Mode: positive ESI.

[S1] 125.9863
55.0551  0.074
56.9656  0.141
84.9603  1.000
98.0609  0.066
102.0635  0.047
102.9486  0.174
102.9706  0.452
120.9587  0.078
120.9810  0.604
Likely inorganic or metal-containing ion. Observed at 14.8 min.

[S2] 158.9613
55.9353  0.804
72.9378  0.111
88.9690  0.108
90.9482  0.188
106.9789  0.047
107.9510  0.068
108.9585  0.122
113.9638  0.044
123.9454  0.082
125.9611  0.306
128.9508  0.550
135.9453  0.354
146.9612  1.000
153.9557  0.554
Likely inorganic or metal-containing ion. Observed at 14.8 min.

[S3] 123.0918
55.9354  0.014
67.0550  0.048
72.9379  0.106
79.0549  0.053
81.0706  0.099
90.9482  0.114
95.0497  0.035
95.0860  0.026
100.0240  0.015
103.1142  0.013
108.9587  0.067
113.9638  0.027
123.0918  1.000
Ion formula probably C7H11N2+. This spectrum alone may not be enough to confirm it. Observed at 14.9 min.

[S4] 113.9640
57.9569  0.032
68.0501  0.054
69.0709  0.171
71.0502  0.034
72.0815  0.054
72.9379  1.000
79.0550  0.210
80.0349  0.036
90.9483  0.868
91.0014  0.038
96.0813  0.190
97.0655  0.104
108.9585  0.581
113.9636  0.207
Reads as iron adduct ion (FeC2H4NO+). Observed at 14.9 min.

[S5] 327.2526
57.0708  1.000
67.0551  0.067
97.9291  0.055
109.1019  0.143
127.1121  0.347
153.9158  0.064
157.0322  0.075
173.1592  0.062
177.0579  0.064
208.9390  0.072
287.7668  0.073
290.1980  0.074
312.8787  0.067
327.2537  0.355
By mass alone: 127.1121 C8H15O+, 109.1019 C8H13+. Observed at 14.9 min.

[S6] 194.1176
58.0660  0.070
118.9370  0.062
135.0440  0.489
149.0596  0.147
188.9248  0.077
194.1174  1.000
Ion C11H16NO2+, likely [M+H]+ of C11H15NO2; structure open. Observed at 15.0 min.
Peak assignments: 194.1174 C11H16NO2+ (precursor); 149.0596 C9H9O2+; 135.0440 C8H7O2+; 58.0660 C3H8N+

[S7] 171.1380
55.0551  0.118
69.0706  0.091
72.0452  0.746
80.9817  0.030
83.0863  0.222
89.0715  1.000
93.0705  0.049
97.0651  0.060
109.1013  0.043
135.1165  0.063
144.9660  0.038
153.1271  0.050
Ion C10H19O2+, likely [M+H]+ of C10H18O2; structure open. Observed at 15.0 min.

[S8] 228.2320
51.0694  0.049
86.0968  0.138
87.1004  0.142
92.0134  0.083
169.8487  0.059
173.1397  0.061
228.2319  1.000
Ion formula probably C14H30NO+. A better scan would help confirm this. Observed at 15.1 min.

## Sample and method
MS platform: Q Exactive
Material: sewage sludge
Method: iterative inclusion list acquisition
Study: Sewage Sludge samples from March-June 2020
